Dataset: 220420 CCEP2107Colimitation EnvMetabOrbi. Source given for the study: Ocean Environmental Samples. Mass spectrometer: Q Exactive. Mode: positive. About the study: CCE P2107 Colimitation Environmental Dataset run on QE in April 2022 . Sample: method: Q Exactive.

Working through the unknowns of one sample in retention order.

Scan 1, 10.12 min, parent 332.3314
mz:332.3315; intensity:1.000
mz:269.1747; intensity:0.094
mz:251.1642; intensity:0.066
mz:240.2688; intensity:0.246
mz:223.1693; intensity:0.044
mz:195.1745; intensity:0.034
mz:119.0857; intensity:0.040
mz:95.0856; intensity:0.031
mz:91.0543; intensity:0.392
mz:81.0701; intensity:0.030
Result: Peaks explained: 240.2688 C16H34N+, 91.0543 C7H7+. Likely Benzyl-dimethyl-tetradecylammonium, CCCCCCCCCCCCCC[N+](C)(C)Cc1ccccc1 or a close isomer (C23H42N, [M]+). Estimated probability 0.86.
Chance of each structure for C23H42N [M]+: Benzyl-dimethyl-tetradecylammonium, CCCCCCCCCCCCCC[N+](C)(C)Cc1ccccc1: 0.18; not listed: 0.82

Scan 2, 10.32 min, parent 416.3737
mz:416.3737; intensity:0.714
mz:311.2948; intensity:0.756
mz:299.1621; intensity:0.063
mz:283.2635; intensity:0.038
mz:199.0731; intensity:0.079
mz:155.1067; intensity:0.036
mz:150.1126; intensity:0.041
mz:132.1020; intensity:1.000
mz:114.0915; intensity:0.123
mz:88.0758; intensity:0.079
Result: Main product ions: 311.2948 C20H39O2+, 132.1020 C6H14NO2+, 114.0915 C6H12NO+, 88.0758 C4H10NO+. [M+H]+ of C24H49NO4; a weak lead is CCCCCCCCCCCCCCCCCC(=O)OCCN(CCO)CCO or something close to it. Estimated probability 0.63.
Chance of each structure for C24H49NO4 [M+H]+: CCCCCCCCCCCCCCCCCC(=O)OCCN(CCO)CCO: 0.63; not listed: 0.37

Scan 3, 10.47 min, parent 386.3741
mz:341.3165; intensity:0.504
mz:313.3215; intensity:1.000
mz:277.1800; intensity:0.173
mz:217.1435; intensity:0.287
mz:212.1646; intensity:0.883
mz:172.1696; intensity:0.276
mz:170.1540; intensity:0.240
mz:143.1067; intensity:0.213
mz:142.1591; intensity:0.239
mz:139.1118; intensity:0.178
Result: Losses from the precursor: C2H7N to 341.3165. Tentative composition C22H48N3O2+. A better scan would help confirm this. Estimated probability 0.84.

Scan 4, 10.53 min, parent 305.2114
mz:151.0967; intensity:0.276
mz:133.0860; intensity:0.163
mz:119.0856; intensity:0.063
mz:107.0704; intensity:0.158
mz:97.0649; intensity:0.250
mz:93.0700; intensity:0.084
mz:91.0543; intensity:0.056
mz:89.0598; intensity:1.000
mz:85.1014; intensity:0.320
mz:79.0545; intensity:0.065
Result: Main product ions: 107.0704 C4H11O3+, 97.0649 C6H9O+, 93.0700 C7H9+, 85.1014 C6H13+. Likely formula C19H28O3 ([M+H]+, ion C19H29O3+). Estimated probability 0.75.

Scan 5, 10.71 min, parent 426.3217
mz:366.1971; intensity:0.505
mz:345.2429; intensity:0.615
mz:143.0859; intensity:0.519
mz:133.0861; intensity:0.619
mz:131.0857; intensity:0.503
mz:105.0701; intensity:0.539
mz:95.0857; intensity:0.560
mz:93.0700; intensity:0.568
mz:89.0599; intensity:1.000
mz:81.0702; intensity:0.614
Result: Main product ions: 345.2429 C22H33O3+, 95.0857 C7H11+, 93.0700 C7H9+, 81.0702 C6H9+. [M+NH4]+ of C24H40O5; a weak lead is CCCCCC(C=CC1C(OCC)CC(=O)C1CC=CCCCC(=O)O)OCC or something close to it. Estimated probability 0.51.
Chance of each structure for C24H40O5 [M+NH4]+: Butaprost, CCCC1(C(O)CC=CC2C(O)CC(=O)C2CCCCCCC(=O)OC)CCC1: 0.30; CCCCCC(C=CC1C(OCC)CC(=O)C1CC=CCCCC(=O)O)OCC: 0.08; not listed: 0.62

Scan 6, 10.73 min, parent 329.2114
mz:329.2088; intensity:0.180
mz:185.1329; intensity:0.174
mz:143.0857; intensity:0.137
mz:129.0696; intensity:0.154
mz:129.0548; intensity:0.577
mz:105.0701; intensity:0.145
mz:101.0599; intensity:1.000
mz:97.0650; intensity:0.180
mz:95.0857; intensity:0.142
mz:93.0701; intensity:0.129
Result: Fragments: 129.0548 C6H9O3+, 101.0599 C5H9O2+. A weak lead: FA 20:7;O methyl ester, C21H28O3, [M+H]+. Estimated probability 0.55.

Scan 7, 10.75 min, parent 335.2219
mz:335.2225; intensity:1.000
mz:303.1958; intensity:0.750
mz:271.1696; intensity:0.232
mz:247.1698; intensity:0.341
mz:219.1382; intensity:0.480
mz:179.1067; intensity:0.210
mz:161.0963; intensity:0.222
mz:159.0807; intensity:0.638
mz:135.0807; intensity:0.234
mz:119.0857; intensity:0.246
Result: Losses from the precursor: CH4O to 303.1958. Ion formula C20H31O4+; adduct and structure open. A better scan would help confirm this. Estimated probability 0.98.

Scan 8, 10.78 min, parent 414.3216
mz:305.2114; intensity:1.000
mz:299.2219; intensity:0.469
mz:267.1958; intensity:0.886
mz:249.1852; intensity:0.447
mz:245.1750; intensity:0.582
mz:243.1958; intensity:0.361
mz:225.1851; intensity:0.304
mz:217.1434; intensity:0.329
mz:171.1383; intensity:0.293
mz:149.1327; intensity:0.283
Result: Assigned ions: 267.1958 C16H27O3+, 245.1750 C13H25O4+. Tentative composition C23H44NO5+. Estimated probability 0.75.

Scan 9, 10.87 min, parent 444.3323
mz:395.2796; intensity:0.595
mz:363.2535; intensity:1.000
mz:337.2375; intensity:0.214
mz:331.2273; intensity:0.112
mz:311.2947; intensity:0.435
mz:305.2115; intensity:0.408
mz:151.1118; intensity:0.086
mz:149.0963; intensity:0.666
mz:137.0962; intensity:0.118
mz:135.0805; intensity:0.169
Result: Assigned ions: 363.2535 C22H35O4+, 149.0963 C10H13O+. Likely formula C24H42O6 ([M+NH4]+, ion C24H46NO6+). Estimated probability 0.84.

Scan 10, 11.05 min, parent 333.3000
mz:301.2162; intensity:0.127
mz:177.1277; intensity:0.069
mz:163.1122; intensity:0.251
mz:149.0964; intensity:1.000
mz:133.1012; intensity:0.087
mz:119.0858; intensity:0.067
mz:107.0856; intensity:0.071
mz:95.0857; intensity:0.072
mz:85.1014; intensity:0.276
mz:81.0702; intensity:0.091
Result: Fragment formulas: 119.0858 C9H11+, 107.0856 C8H11+, 95.0857 C7H11+, 85.1014 C6H13+, 81.0702 C6H9+. Likely formula C19H40O4 ([M+H]+, ion C19H41O4+).

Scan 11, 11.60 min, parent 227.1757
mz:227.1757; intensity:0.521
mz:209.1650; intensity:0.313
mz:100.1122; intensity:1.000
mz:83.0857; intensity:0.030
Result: Losses from the precursor: H2O to 209.1650. Tentatively 1,8-diazacyclotetradecane-2,7-dione, O=C1CCCCC(=O)NCCCCCCN1 (C12H22N2O2, [M+H]+). Estimated probability 0.65.
Chance of each structure for C12H22N2O2 [M+H]+: 1,8-diazacyclotetradecane-2,7-dione, O=C1CCCCC(=O)NCCCCCCN1: 0.65; not listed: 0.35

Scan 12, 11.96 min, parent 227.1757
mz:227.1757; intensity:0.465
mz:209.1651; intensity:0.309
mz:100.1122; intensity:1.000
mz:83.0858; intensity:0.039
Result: Losses from the precursor: H2O to 209.1651. Tentatively 1,8-diazacyclotetradecane-2,7-dione, O=C1CCCCC(=O)NCCCCCCN1 (C12H22N2O2, [M+H]+). Estimated probability 0.65.
Chance of each structure for C12H22N2O2 [M+H]+: 1,8-diazacyclotetradecane-2,7-dione, O=C1CCCCC(=O)NCCCCCCN1: 0.65; not listed: 0.35

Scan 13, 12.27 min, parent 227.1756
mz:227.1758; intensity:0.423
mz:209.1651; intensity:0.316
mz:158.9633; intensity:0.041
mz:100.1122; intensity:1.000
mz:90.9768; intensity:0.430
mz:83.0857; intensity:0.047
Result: Losses from the precursor: H2O to 209.1651. Tentatively 1,8-diazacyclotetradecane-2,7-dione, O=C1CCCCC(=O)NCCCCCCN1 (C12H22N2O2, [M+H]+). Estimated probability 0.65.
Chance of each structure for C12H22N2O2 [M+H]+: 1,8-diazacyclotetradecane-2,7-dione, O=C1CCCCC(=O)NCCCCCCN1: 0.65; not listed: 0.35

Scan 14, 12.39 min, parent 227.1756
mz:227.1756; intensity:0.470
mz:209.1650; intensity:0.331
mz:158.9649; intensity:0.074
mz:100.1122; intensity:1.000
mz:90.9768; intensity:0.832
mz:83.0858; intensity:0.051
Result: Losses from the precursor: H2O to 209.1650. Tentatively 1,8-diazacyclotetradecane-2,7-dione, O=C1CCCCC(=O)NCCCCCCN1 (C12H22N2O2, [M+H]+). A better scan would help confirm this. Estimated probability 0.59.
Chance of each structure for C12H22N2O2 [M+H]+: 1,8-diazacyclotetradecane-2,7-dione, O=C1CCCCC(=O)NCCCCCCN1: 0.59; not listed: 0.41

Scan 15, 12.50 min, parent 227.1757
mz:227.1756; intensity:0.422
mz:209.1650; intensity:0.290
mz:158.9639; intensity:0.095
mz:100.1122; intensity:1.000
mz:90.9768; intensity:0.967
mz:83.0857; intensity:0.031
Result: Losses from the precursor: H2O to 209.1650. Tentatively 1,8-diazacyclotetradecane-2,7-dione, O=C1CCCCC(=O)NCCCCCCN1 (C12H22N2O2, [M+H]+). A better scan would help confirm this. Estimated probability 0.59.
Chance of each structure for C12H22N2O2 [M+H]+: 1,8-diazacyclotetradecane-2,7-dione, O=C1CCCCC(=O)NCCCCCCN1: 0.59; not listed: 0.41

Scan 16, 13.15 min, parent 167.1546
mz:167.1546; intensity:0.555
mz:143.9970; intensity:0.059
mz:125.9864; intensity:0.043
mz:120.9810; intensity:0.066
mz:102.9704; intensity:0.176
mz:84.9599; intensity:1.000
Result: Tentative composition C10H19N2+. This spectrum alone may not be enough to confirm it. Much of the strong signal is not assigned to this ion.

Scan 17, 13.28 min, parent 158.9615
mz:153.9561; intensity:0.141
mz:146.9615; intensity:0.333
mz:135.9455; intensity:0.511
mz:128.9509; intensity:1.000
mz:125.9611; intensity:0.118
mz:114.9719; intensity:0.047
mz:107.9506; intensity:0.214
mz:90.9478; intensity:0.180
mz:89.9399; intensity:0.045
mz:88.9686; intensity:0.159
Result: Reads as inorganic or metal-containing ion. Estimated probability 0.80.

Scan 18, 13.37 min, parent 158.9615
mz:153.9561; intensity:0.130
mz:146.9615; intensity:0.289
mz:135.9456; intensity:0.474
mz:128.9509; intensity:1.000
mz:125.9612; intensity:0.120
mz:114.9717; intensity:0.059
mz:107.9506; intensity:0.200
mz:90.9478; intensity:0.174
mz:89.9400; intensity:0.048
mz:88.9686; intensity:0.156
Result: Reads as inorganic or metal-containing ion. Estimated probability 0.80.

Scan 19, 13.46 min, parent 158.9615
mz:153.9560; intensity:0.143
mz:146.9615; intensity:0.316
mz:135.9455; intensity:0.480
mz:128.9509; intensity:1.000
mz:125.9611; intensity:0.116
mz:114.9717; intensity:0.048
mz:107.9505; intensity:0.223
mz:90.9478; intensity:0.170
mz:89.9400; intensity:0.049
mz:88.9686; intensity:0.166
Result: Reads as inorganic or metal-containing ion. Estimated probability 0.80.

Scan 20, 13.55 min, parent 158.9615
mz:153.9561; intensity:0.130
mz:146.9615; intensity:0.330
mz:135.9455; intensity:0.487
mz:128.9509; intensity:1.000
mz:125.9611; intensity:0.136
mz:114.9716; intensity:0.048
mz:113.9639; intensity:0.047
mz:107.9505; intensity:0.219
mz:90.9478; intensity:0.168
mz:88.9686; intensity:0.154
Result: Reads as inorganic or metal-containing ion. Estimated probability 0.80.

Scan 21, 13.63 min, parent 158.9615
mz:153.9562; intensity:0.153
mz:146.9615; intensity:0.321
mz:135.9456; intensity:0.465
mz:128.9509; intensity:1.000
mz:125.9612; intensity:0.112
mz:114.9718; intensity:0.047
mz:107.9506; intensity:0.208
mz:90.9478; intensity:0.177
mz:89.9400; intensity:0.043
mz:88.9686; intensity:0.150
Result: Reads as inorganic or metal-containing ion. Estimated probability 0.80.

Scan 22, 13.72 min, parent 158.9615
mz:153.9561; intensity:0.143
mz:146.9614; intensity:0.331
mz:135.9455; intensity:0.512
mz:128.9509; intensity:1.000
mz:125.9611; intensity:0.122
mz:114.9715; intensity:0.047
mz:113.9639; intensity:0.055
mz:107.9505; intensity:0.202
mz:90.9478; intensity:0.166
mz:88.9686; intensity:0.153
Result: Reads as inorganic or metal-containing ion. Estimated probability 0.80.

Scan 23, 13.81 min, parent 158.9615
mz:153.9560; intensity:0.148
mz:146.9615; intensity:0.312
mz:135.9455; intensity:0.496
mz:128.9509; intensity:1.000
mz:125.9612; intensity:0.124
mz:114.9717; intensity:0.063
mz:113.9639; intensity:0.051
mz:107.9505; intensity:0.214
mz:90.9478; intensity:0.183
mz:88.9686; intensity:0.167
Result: Reads as inorganic or metal-containing ion. Estimated probability 0.80.

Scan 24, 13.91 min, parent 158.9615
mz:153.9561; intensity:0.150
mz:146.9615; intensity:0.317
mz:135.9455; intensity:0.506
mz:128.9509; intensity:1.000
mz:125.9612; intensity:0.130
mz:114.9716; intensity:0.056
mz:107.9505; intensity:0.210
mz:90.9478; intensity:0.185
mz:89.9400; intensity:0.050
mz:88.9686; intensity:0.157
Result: Reads as inorganic or metal-containing ion. Estimated probability 0.80.
